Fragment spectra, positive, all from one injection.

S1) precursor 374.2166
57.034|5 = C3H5O+
57.070|8 = C4H9+
59.050|15 = C3H7O+
69.034|36 = C4H5O+
74.097|7 = C4H12N+
75.044|29 = C3H7O2+
83.049|5 = C5H7O+
85.029|100 = C4H5O2+
97.028|38 = C5H5O2+
111.044|13 = C6H7O2+
113.023|97 = C5H5O3+
115.039|9 = C5H7O3+
125.060|7 = C7H9O2+
137.060|4 = C8H9O2+
141.018|3
143.034|12 = C6H7O4+
150.055|3
153.055|4
159.029|23 = C6H7O5+
171.064|11 = C8H11O4+
199.059|4
255.123|4
Result: Best ion formula, uncertain: C18H32NO7+. Confidence 0.60. Retention time: 11.6 min.

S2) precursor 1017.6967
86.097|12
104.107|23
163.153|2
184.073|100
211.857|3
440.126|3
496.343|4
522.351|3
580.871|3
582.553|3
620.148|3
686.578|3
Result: Low-mass fragments fit 104.107 C5H14NO+, 86.097 C5H12N+. Often a marker: 104.107 (choline); isomers are possible. No confident formula. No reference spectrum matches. Retention time: 11.7 min.

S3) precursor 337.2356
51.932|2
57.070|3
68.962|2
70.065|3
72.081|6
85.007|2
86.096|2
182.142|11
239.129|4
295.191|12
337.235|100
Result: Low-mass fragments fit 86.096 C5H12N+, 72.081 C4H10N+, 70.065 C4H8N+, 57.070 C4H9+. Often a marker: 86.096 (leucine or isoleucine immonium), 70.065 (proline immonium); isomers are possible. No confident formula. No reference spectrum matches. Retention time: 11.3 min.

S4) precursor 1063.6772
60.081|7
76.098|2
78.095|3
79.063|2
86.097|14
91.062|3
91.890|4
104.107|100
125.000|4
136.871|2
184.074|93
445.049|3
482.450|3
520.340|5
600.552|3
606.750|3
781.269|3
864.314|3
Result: Low-mass fragments fit 104.107 C5H14NO+, 86.097 C5H12N+, 60.081 C3H10N+. Often a marker: 104.107 (choline); isomers are possible. No confident formula. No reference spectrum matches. Retention time: 11.4 min.

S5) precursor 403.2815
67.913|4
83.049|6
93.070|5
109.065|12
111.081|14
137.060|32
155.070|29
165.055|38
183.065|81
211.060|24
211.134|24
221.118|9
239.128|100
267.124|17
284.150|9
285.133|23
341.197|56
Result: Low-mass fragments fit 155.070 C8H11O3+, 111.081 C7H11O+, 109.065 C7H9O+, 93.070 C7H9+, 83.049 C5H7O+. No confident formula. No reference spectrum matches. Retention time: 11.0 min.

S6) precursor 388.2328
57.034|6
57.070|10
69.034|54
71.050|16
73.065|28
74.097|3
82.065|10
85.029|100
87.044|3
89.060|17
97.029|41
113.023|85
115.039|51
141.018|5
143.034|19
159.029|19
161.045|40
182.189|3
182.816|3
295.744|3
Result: Candidate ion formulas, none certain: C19H34NO7+ (score 0.79, explains 94%). Under C19H34NO7+: fragments: 161.045 C6H9O5+, 159.029 C6H7O5+, 143.034 C6H7O4+, 141.018 C6H5O4+, 115.039 C5H7O3+, 113.023 C5H5O3+, 97.029 C5H5O2+, 89.060 C4H9O2+, 85.029 C4H5O2+, 73.065 C4H9O+, 71.050 C4H7O+, 69.034 C4H5O+, 57.070 C4H9+, 57.034 C3H5O+. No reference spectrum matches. Retention time: 11.7 min.

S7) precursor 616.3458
57.070|5 = C4H9+
57.085|3
59.930|4
71.086|6 = C5H11+
79.054|5 = C6H7+
89.095|4
92.050|8 = C6H6N+
95.106|4
106.065|15 = C7H8N+
111.107|4
122.060|29 = C7H8NO+
134.060|10 = C8H8NO+
140.071|16 = C7H10NO2+
152.071|14 = C8H10NO2+
170.081|5 = C8H12NO3+
188.092|38 = C8H14NO4+
206.103|7 = C8H16NO5+
220.038|15 = C7H11NO5P+
294.073|7
313.274|100 = C19H37O3+
514.293|10 = C26H45NO7P+
532.303|9 = C26H47NO8P+
Result: C27H55NO12P+; most likely C27H54NO12P as [M+H]+. No structure assigned. Confidence 0.87. Retention time: 11.4 min.
Possible structures for C27H54NO12P [M+H]+ (probability): 41% CCCCCCCCCCCCCCCC(=O)OCC(O)COP(=O)(O)OCCNCC1(O)OCC(O)C(O)C1O | 13% CCCCCCCCCCCCCCCC(=O)OC(CO)COP(=O)(O)OCCNCC1(O)OCC(O)C(O)C1O | 46% something else

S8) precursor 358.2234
57.070|10 = C4H9+
74.097|4
81.070|6 = C6H9+
83.049|10 = C5H7O+
93.070|11 = C7H9+
109.065|35 = C7H9O+
111.080|17 = C7H11O+
127.076|5 = C7H11O2+
137.060|53 = C8H9O2+
155.070|46 = C8H11O3+
165.055|64 = C9H9O3+
182.082|8 = C9H12NO3+
183.065|100 = C9H11O4+
201.076|5 = C9H13O5+
211.060|33
211.133|31 = C12H19O3+
221.118|9
239.128|94 = C13H19O4+
257.139|5 = C13H21O5+
267.124|11
285.135|10
341.197|5 = C18H29O6+
Result: C18H32NO6+; most likely C18H28O6 as [M+NH4]+. No structure assigned. Confidence 0.83. Retention time: 11.0 min.

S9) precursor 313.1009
69.070|2 = C5H9+
71.086|3 = C5H11+
72.081|3 = C4H10N+
81.070|3 = C6H9+
83.086|2 = C6H11+
95.086|5 = C7H11+
109.101|2
121.101|4 = C9H13+
147.117|5
151.112|3
165.128|4
183.068|6 = C12H9NO+•
213.025|29 = C12H7NOS+•
214.032|13 = C12H8NOS+
215.041|2
231.035|8 = C12H9NO2S+•
235.087|7 = C15H11N2O+
265.134|9 = C17H17N2O+
277.217|4
296.099|3 = C17H16N2OS+•
296.331|3
313.101|100 = C17H17N2O2S+ (precursor)
Result: Best ion formula, uncertain: C17H17N2O2S+. Confidence 0.50. Retention time: 11.1 min.

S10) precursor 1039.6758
60.081|5 = C3H10N+
86.097|17 = C5H12N+
91.892|6
104.107|90 = C5H14NO+
125.000|3
184.073|100 = C5H15NO4P+
184.098|3
520.343|13
563.543|3
760.999|3
Result: Best ion formula, uncertain: C52H101N2O14P2+. Confidence 0.80. Retention time: 11.4 min.

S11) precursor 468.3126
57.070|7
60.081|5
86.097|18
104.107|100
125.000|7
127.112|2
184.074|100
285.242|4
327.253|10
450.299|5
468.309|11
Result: Candidate ion formulas, none certain: C29H42NO4+ (score 0.71, explains 89%). Top candidate: [M+H]+ of C29H41NO4. Under C29H42NO4+: fragment formulas: 327.253 C19H35O4+, 104.107 C5H14NO+, 86.097 C5H12N+, 60.081 C3H10N+, 57.070 C4H9+. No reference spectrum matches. Retention time: 11.1 min.

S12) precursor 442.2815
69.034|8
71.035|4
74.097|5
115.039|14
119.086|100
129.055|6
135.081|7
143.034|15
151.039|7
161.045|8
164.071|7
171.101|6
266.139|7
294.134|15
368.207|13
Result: Low-mass fragments fit 161.045 C6H9O5+, 143.034 C6H7O4+, 135.081 C9H11O+, 129.055 C6H9O3+, 119.086 C9H11+, 115.039 C5H7O3+, 74.097 C4H12N+, 69.034 C4H5O+. Candidate ion formulas, none certain: C23H40NO7+ (score 0.30, explains 83%). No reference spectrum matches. Retention time: 11.9 min.

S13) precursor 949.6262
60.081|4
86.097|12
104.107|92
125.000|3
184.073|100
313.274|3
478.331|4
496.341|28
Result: Low-mass fragments fit 104.107 C5H14NO+, 86.097 C5H12N+. Often a marker: 104.107 (choline); isomers are possible. No confident formula. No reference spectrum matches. Retention time: 11.6 min.

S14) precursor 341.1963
57.070|10 = C4H9+
69.070|3
81.070|12 = C6H9+
83.049|12 = C5H7O+
93.070|14 = C7H9+
95.086|3
109.065|43 = C7H9O+
109.101|4
111.081|16 = C7H11O+
113.059|4
121.101|4
123.080|6 = C8H11O+
127.076|8 = C7H11O2+
135.117|4 = C10H15+
137.060|42 = C8H9O2+
155.070|59 = C8H11O3+
165.055|68 = C9H9O3+
183.065|100 = C9H11O4+
211.060|26 = C10H11O5+
211.133|24 = C12H19O3+
239.128|51 = C13H19O4+
241.876|4
Result: C18H29O6+; most likely C18H28O6 as [M+H]+. No structure assigned. Confidence 0.84. Retention time: 11.0 min.

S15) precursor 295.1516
55.055|3 = C4H7+
57.070|6 = C4H9+
67.055|5 = C5H7+
69.070|3 = C5H9+
71.086|3 = C5H11+
79.054|3 = C6H7+
81.070|6 = C6H9+
83.086|4 = C6H11+
93.070|3 = C7H9+
95.086|6 = C7H11+
99.044|3 = C5H7O2+
107.086|5 = C8H11+
109.101|4 = C8H13+
125.096|4 = C8H13O+
133.101|4 = C10H13+
135.116|3 = C10H15+
147.117|3 = C11H15+
151.112|3 = C10H15O+
221.118|5 = C13H17O3+
277.184|3
277.216|14
295.152|100 = C14H24NaO5+ (precursor)
Result: Best ion formula, uncertain: C14H24NaO5+. Confidence 0.52. Retention time: 11.5 min.

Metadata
Source given for the study: 818|Bacteroides thetaiotaomicron
Mass spectrometer: Q Exactive
Medium: PSB
Time: 72 h
Extract: C18 SPE, methanol-water (1:1)
Method: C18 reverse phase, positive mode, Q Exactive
Treatment: Mayonnaise extract
Data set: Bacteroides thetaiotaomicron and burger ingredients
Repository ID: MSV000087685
